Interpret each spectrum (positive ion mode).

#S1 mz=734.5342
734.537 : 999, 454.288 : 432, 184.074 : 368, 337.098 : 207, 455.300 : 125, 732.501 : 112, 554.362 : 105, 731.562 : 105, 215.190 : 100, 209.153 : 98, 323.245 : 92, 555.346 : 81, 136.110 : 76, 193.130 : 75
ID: Not annotated. tR 9.9 min.

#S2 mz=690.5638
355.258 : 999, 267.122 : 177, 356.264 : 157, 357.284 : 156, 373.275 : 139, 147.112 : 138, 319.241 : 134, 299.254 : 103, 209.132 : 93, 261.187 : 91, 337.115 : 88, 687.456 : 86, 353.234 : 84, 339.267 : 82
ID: Best ion formula, uncertain: C42H76NO6+. This scan alone may not settle the call. Some main peaks are unassigned, so the spectrum may be mixed. tR 10.0 min.

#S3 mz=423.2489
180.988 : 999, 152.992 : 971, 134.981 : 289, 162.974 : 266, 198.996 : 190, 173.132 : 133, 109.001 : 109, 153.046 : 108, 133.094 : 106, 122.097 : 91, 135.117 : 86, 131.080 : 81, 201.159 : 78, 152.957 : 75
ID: Likely formula C20H39O7P ([M+H]+, ion C20H40O7P+). Some main peaks are unassigned, so the spectrum may be mixed. tR 10.2 min.

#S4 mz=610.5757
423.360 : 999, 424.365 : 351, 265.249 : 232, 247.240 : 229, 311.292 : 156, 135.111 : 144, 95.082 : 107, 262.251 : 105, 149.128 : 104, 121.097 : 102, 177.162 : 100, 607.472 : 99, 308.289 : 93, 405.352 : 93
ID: Best ion formula, uncertain: C38H76NO4+. Some main peaks are unassigned, so the spectrum may be mixed. tR 10.2 min.

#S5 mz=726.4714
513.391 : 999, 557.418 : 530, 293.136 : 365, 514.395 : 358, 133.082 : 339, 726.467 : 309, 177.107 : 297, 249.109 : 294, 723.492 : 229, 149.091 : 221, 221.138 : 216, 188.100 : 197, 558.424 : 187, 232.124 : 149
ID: By mass alone: 149.091 C5H13N2O3+. tR 10.6 min.

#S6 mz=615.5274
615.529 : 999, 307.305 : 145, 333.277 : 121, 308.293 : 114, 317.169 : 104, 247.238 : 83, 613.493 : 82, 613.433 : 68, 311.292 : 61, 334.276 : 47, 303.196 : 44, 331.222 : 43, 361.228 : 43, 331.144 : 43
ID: Best ion formula, uncertain: C38H72NaO4+. This ion alone may not settle the call. tR 10.6 min.

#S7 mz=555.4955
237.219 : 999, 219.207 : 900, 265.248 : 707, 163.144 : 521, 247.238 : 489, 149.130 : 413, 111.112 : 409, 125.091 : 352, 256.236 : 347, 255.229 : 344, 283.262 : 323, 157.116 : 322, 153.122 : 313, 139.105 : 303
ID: Best ion formula, uncertain: C34H67O5+. Some main peaks are unassigned, so the spectrum may be mixed. tR 10.7 min.

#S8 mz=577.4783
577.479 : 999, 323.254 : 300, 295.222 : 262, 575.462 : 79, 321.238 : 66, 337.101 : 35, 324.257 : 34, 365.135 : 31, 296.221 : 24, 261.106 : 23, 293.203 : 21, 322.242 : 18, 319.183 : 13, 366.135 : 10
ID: Composition C34H66NaO5+; not identified further. This ion alone may not settle the call. tR 10.7 min.

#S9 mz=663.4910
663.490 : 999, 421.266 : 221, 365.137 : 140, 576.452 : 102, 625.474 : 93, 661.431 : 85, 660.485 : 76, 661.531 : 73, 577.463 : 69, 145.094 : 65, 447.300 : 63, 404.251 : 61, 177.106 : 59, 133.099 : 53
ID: Best ion formula, uncertain: C36H68N2NaO7+. The call may need more than this one scan. tR 11.0 min.

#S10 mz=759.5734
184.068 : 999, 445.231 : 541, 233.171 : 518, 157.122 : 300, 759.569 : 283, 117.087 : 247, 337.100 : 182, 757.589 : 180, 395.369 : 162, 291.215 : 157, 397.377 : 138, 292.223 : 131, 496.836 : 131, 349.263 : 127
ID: By mass alone: 157.122 C9H17O2+. tR 11.3 min.

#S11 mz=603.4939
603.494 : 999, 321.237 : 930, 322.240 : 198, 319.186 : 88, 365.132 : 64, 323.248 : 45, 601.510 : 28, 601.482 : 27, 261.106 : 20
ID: Best ion formula, uncertain: C36H68NaO5+. This ion alone may not settle the call. tR 11.4 min.

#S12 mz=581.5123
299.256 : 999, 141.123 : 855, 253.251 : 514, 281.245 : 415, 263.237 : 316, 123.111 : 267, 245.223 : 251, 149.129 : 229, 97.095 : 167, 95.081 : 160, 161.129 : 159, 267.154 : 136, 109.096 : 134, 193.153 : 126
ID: Best ion formula, uncertain: C36H69O5+. tR 11.4 min.

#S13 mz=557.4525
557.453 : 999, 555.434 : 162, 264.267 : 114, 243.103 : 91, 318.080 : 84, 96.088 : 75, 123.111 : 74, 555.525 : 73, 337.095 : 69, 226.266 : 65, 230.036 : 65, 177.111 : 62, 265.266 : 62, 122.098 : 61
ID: Best ion formula, uncertain: C34H62NaO4+. This ion alone may not settle the call. tR 11.8 min.

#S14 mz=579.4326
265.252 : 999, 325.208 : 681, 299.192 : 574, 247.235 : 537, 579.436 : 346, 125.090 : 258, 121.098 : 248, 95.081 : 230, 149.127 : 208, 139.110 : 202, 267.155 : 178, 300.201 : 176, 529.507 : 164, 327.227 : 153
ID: By mass alone: 149.127 C6H17N2O2+. tR 11.8 min.

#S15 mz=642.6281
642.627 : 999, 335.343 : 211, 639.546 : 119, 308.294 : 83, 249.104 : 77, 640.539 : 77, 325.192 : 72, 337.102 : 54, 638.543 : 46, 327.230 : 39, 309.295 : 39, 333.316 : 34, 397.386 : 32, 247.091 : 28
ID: Best ion formula, uncertain: C42H80N3O+. tR 11.9 min.

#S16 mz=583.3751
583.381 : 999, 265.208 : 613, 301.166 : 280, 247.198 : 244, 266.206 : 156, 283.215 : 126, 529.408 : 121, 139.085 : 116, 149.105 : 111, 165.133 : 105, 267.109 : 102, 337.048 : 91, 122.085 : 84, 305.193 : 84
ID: Not annotated. tR 12.0 min.

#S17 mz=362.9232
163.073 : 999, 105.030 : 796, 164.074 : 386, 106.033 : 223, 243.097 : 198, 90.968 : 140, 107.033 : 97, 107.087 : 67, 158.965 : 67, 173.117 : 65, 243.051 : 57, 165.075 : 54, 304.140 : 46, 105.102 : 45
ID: By mass alone: 107.033 C3H7O4+. tR 12.2 min.

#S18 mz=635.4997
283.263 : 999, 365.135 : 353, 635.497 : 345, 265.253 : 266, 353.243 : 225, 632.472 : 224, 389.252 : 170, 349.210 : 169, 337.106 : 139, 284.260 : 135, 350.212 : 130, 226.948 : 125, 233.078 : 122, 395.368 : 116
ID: Best ion formula, uncertain: C40H68NaO4+. This scan alone may not settle the call. tR 12.3 min.

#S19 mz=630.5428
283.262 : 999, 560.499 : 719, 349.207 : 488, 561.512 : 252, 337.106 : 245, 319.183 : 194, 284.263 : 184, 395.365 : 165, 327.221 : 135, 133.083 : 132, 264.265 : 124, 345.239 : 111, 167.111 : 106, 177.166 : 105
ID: Best ion formula, uncertain: C40H72NO4+. This ion alone may not settle the call. Estimated probability 0.75. tR 12.3 min.
Peak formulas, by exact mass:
  283.262 C18H35O2+
  395.365 C29H47+
  560.499 C36H66NO3+ (loss of C4H6O)
  561.512 C36H67NO3+•

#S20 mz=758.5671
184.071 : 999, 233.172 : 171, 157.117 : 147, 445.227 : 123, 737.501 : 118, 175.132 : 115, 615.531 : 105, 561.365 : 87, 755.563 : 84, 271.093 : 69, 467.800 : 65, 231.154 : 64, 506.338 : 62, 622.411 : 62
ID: Composition C42H81NO8P+; not identified further. tR 12.7 min.

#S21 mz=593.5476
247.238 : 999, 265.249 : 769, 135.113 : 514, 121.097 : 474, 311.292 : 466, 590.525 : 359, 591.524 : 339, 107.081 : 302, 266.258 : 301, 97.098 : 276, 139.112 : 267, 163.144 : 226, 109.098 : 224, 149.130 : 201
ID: Best ion formula, uncertain: C38H73O4+. Some main peaks are unassigned, so the spectrum may be mixed. tR 12.7 min.

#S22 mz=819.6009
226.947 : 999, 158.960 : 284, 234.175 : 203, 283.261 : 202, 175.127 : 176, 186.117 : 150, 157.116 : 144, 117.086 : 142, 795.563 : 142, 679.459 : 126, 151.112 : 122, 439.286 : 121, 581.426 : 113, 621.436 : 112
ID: By mass alone: 151.112 C10H15O+. tR 12.7 min.

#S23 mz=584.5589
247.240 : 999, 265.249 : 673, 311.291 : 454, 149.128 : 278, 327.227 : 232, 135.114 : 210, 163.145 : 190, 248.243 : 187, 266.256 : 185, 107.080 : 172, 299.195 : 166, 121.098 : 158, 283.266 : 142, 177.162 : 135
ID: Likely formula C36H70O4 ([M+NH4]+, ion C36H74NO4+). Some main peaks are unassigned, so the spectrum may be mixed. tR 12.8 min.

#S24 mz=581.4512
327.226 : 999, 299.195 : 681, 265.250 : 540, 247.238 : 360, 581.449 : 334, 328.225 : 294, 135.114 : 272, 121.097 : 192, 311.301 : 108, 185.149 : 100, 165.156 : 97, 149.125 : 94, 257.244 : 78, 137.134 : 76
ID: Best ion formula, uncertain: C36H62NaO4+. This scan alone may not settle the call. Some main peaks are unassigned, so the spectrum may be mixed. tR 12.8 min.

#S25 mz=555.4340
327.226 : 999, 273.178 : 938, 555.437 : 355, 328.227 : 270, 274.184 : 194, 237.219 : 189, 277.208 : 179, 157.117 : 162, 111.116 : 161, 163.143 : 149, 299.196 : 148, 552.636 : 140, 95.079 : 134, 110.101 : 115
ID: By mass alone: 163.143 C7H19N2O2+, 111.116 C8H15+. tR 12.8 min.

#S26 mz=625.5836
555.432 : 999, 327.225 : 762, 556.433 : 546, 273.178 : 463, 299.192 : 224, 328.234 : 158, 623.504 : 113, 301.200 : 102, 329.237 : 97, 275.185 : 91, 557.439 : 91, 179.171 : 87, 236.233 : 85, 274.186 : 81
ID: Best ion formula, uncertain: C38H77N2O4+. This ion alone may not settle the call. Some main peaks are unassigned, so the spectrum may be mixed. tR 12.8 min.

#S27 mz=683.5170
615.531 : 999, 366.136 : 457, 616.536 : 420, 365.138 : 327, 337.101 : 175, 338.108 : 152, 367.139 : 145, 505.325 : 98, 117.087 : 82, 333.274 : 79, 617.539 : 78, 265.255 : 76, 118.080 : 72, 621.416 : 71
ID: No annotation. tR 12.9 min.

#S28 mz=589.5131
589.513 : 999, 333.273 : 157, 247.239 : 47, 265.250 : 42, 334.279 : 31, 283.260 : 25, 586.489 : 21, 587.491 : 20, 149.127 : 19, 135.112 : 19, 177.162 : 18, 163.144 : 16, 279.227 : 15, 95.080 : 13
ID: Best ion formula, uncertain: C33H69N2O6+. This ion alone may not settle the call. tR 13.0 min.

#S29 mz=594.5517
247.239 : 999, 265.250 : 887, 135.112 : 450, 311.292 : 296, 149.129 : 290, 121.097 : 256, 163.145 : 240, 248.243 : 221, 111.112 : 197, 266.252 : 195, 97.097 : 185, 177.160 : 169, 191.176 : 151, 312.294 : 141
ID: Best ion formula, uncertain: C38H73O4+. What was isolated is the M+1 isotope of that ion. tR 13.0 min.

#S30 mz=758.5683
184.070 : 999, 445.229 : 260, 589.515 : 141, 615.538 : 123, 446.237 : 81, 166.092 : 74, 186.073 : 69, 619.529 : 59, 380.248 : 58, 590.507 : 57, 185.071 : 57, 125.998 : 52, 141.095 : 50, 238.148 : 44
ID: Composition C42H81NO8P+; not identified further. tR 13.1 min.

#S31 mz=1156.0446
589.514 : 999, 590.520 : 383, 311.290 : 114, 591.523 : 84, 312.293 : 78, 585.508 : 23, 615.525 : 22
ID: Best ion formula, uncertain: C72H140NaO8+. This ion alone may not settle the call. Some main peaks are unassigned, so the spectrum may be mixed. tR 13.2 min.

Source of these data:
Source: Homo sapiens
MS platform: maXis
Study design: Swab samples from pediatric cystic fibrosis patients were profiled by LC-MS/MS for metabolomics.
Method: maXis LC-MS/MS
Clinical group: pediatric cystic fibrosis
Study: Pediatric CF samples
MassIVE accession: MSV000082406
